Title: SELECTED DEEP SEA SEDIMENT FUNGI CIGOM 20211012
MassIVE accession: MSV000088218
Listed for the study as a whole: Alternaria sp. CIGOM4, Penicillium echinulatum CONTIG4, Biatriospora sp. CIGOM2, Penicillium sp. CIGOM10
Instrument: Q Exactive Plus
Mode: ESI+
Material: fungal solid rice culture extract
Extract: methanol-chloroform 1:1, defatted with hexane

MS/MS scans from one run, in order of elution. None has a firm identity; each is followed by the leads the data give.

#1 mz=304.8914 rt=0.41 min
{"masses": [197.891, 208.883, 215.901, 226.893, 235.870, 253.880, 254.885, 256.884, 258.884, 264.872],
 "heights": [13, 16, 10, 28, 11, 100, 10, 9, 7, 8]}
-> Likely inorganic or metal-containing ion.

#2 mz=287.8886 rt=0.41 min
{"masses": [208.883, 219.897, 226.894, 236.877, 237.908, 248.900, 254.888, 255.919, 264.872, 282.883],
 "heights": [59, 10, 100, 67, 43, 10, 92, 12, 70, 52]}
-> Likely inorganic or metal-containing ion.

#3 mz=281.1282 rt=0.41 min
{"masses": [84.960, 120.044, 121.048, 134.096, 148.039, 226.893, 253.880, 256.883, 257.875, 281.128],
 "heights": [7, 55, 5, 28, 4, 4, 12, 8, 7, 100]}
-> Likely cyclopeptine, CN1C(=O)c2ccccc2NC(=O)C1Cc1ccccc1 or a close isomer (C17H16N2O2, [M+H]+).
Candidates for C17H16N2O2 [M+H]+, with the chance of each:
- cyclopeptine, CN1C(=O)c2ccccc2NC(=O)C1Cc1ccccc1: 37%
- something else: 63%
Peak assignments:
- 281.128 = precursor
- 148.039 = C8H6NO2+
- 134.096 = C9H12N+
- 120.044 = C7H6NO+

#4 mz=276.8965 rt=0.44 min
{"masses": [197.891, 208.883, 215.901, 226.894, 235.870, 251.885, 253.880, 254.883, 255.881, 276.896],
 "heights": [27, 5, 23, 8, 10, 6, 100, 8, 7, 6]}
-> Likely inorganic or metal-containing ion.

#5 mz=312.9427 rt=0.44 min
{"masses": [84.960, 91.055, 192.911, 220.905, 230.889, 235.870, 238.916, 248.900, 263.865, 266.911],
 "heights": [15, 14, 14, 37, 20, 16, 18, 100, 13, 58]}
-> Likely inorganic or metal-containing ion.

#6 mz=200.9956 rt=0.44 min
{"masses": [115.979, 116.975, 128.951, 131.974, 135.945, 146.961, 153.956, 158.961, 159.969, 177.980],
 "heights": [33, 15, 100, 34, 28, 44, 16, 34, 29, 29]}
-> Likely inorganic or metal-containing ion.

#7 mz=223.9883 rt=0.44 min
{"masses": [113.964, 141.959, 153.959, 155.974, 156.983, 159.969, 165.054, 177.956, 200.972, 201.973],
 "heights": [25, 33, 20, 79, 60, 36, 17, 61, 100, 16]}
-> Likely inorganic or metal-containing ion.

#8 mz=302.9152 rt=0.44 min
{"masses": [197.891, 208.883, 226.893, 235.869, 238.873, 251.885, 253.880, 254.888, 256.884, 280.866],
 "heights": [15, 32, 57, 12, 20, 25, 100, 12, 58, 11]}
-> Likely inorganic or metal-containing ion.

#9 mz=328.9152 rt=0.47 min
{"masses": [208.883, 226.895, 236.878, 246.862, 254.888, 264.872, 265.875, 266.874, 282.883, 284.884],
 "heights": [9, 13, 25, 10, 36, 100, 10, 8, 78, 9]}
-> Likely inorganic or metal-containing ion.

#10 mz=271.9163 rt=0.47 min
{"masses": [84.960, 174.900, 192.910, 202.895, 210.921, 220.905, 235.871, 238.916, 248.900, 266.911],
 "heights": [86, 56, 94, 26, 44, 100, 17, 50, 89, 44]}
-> Likely inorganic or metal-containing ion.

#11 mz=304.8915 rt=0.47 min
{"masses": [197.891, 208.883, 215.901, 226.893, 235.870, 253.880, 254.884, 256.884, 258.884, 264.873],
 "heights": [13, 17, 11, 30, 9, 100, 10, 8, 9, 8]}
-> Likely inorganic or metal-containing ion.

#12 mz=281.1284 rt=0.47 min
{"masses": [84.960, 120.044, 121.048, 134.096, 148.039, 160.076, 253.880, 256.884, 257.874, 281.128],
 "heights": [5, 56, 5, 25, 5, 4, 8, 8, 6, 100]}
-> Likely cyclopeptine, CN1C(=O)c2ccccc2NC(=O)C1Cc1ccccc1 or a close isomer (C17H16N2O2, [M+H]+). Likely class: Benzodiazepines.
Candidates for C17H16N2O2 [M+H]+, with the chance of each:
- cyclopeptine, CN1C(=O)c2ccccc2NC(=O)C1Cc1ccccc1: 37%
- something else: 63%
Peak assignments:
- 281.128 = precursor
- 160.076 = C10H10NO+
- 148.039 = C8H6NO2+
- 134.096 = C9H12N+
- 120.044 = C7H6NO+

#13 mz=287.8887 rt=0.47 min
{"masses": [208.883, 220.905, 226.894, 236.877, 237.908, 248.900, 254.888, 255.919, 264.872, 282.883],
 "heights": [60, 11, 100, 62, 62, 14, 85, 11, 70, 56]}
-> Likely inorganic or metal-containing ion.

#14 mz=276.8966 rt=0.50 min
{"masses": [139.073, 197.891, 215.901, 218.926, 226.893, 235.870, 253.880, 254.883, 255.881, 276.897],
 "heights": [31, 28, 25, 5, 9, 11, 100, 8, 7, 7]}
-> Likely inorganic or metal-containing ion.

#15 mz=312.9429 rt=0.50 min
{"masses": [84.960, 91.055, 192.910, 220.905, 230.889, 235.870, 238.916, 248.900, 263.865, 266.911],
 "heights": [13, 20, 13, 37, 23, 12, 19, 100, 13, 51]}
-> Likely inorganic or metal-containing ion.

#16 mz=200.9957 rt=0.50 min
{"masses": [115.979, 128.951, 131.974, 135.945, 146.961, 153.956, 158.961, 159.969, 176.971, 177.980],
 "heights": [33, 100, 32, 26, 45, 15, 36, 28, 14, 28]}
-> Likely inorganic or metal-containing ion.

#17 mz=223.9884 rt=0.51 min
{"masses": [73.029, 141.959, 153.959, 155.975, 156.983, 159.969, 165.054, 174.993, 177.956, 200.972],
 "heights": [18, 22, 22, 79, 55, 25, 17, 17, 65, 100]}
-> Likely inorganic or metal-containing ion.

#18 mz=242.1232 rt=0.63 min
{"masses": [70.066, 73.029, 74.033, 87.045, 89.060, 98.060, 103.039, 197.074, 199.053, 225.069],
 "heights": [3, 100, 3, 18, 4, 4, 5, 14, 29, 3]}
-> Ion C8H20NO7+, likely [M+NH4]+ of C8H16O7; structure open.
Peak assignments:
- 103.039 = C4H7O3+
- 87.045 = C4H7O2+
- 73.029 = C3H5O2+

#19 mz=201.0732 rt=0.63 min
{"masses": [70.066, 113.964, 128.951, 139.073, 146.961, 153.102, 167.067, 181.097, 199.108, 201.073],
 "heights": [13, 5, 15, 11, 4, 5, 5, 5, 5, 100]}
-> No confident formula. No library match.

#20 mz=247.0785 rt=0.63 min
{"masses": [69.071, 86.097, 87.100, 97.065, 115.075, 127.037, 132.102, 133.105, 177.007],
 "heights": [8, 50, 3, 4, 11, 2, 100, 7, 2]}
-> Low-mass fragments fit 115.075 C6H11O2+. No confident formula. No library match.

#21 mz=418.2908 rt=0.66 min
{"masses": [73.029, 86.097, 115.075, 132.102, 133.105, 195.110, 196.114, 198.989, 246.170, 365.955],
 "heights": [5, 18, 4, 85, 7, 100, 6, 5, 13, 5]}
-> Tentative formulas, best first: C20H40N3O6+, score 0.53. If right, neutral C20H39N3O6, [M+H]+. Assuming C20H40N3O6+: peaks explained: 246.170 C12H24NO4+, 132.102 C6H14NO2+, 115.075 C6H11O2+, 86.097 C5H12N+, 73.029 C3H5O2+. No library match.

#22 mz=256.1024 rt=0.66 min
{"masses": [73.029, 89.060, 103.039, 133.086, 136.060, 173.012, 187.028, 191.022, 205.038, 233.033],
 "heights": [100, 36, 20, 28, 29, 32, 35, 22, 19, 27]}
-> The ion is C8H18NO8+. This scan alone may not settle the call.
Peak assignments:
- 133.086 = C6H13O3+
- 103.039 = C4H7O3+
- 89.060 = C4H9O2+
- 73.029 = C3H5O2+

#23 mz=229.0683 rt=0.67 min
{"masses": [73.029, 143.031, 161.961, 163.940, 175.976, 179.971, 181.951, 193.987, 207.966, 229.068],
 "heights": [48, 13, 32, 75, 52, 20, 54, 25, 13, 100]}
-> No confident formula. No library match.

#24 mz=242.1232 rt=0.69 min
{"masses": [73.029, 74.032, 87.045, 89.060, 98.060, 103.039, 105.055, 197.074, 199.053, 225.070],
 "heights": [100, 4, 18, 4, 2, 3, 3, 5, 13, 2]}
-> Ion C8H20NO7+, likely [M+NH4]+ of C8H16O7; structure open.
Peak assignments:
- 87.045 = C4H7O2+
- 73.029 = C3H5O2+

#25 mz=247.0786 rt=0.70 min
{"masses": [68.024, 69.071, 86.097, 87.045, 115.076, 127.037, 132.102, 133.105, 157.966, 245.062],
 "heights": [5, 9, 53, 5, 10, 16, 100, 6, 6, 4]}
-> Low-mass fragments fit 115.076 C6H11O2+, 87.045 C4H7O2+. No confident formula. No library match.

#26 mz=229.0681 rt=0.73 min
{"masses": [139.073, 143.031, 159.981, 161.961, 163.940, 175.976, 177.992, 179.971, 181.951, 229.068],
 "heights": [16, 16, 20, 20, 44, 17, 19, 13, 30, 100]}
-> No confident formula. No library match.

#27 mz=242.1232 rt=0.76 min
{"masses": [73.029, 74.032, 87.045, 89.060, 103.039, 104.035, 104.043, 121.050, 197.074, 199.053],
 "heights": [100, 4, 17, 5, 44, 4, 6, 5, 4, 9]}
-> Ion C8H20NO7+, likely [M+NH4]+ of C8H16O7; structure open.
Peak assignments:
- 121.050 = C4H9O4+
- 103.039 = C4H7O3+
- 89.060 = C4H9O2+
- 87.045 = C4H7O2+
- 73.029 = C3H5O2+

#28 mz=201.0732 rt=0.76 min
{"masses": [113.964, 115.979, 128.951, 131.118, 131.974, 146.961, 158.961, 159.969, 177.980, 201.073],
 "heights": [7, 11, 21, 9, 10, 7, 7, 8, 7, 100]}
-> No confident formula. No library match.

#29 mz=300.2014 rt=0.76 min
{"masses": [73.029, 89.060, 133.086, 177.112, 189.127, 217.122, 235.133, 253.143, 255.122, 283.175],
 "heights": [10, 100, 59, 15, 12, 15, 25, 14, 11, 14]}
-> [M+NH4]+ of C12H26O7; best candidate, uncertain: Hexaethylene glycol, OCCOCCOCCOCCOCCOCCO.
Candidates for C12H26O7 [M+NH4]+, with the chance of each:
- Hexaethylene glycol, OCCOCCOCCOCCOCCOCCO: 56%
- something else: 44%
Peak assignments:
- 283.175 = C12H27O7+ (loss of NH3)
- 133.086 = C6H13O3+
- 89.060 = C4H9O2+
- 73.029 = C3H5O2+

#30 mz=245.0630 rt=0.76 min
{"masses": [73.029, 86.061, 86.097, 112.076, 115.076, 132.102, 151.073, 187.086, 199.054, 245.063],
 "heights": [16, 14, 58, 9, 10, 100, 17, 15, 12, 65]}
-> Low-mass fragments fit 115.076 C6H11O2+. No confident formula. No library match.

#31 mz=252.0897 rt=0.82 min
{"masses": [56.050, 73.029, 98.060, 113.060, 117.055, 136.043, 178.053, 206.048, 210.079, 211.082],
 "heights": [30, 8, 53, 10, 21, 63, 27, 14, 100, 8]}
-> [M+H]+ of C9H17NO5S; best candidate, uncertain: ethyl 2-acetamido-4-methylsulfonylbutanoate, CCOC(=O)C(CCS(C)(=O)=O)NC(C)=O. Likely class: Carboxylic acids and derivatives.
Candidates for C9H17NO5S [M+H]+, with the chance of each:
- ethyl 2-acetamido-4-methylsulfonylbutanoate, CCOC(=O)C(CCS(C)(=O)=O)NC(C)=O: 70%
- something else: 30%
Peak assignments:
- 210.079 = C7H16NO4S+ (loss of C2H2O)
- 206.048 = C7H12NO4S+ (loss of C2H6O)
- 178.053 = C6H12NO3S+ (loss of C3H6O2)
- 136.043 = C4H10NO2S+
- 117.055 = C5H9O3+
- 113.060 = C6H9O2+
- 98.060 = C5H8NO+
- 73.029 = C3H5O2+
- 56.050 = C3H6N+

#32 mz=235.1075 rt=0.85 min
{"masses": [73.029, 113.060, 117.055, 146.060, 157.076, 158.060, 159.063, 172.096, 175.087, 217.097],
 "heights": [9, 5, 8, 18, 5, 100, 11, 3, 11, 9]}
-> [M+H]+ of C12H14N2O3; best candidate, uncertain: Bacilsubteramide A, CC(=O)NCCC1(O)C(=O)Nc2ccccc21.
Candidates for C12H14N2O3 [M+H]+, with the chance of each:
- Bacilsubteramide A, CC(=O)NCCC1(O)C(=O)Nc2ccccc21: 68%
- something else: 32%
Peak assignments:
- 217.097 = C12H13N2O2+ (loss of H2O)
- 175.087 = C10H11N2O+ (loss of C2H4O2)
- 158.060 = C10H8NO+ (loss of C2H7NO2)
- 157.076 = C10H9N2+ (loss of C2H6O3)
- 146.060 = C9H8NO+ (loss of C3H7NO2)
- 117.055 = C5H9O3+
- 113.060 = C6H9O2+
- 73.029 = C3H5O2+

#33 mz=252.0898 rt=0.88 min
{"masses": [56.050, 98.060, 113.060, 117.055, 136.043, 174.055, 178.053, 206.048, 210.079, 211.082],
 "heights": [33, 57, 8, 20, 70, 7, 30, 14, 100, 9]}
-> [M+H]+ of C9H17NO5S; best candidate, uncertain: ethyl 2-acetamido-4-methylsulfonylbutanoate, CCOC(=O)C(CCS(C)(=O)=O)NC(C)=O. Likely class: Carboxylic acids and derivatives.
Candidates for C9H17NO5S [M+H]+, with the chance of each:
- ethyl 2-acetamido-4-methylsulfonylbutanoate, CCOC(=O)C(CCS(C)(=O)=O)NC(C)=O: 70%
- something else: 30%
Peak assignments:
- 210.079 = C7H16NO4S+ (loss of C2H2O)
- 206.048 = C7H12NO4S+ (loss of C2H6O)
- 178.053 = C6H12NO3S+ (loss of C3H6O2)
- 136.043 = C4H10NO2S+
- 117.055 = C5H9O3+
- 113.060 = C6H9O2+
- 98.060 = C5H8NO+
- 56.050 = C3H6N+

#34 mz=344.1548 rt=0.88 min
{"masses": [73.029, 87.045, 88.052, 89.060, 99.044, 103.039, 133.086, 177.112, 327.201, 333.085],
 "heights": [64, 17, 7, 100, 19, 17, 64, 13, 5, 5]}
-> Low-mass fragments fit 133.086 C6H13O3+, 103.039 C4H7O3+, 99.044 C5H7O2+, 89.060 C4H9O2+, 87.045 C4H7O2+. Commonly read as 133.086 (polyethylene glycol unit), 89.060 (polyethylene glycol unit), though other structures fit. No confident formula. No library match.
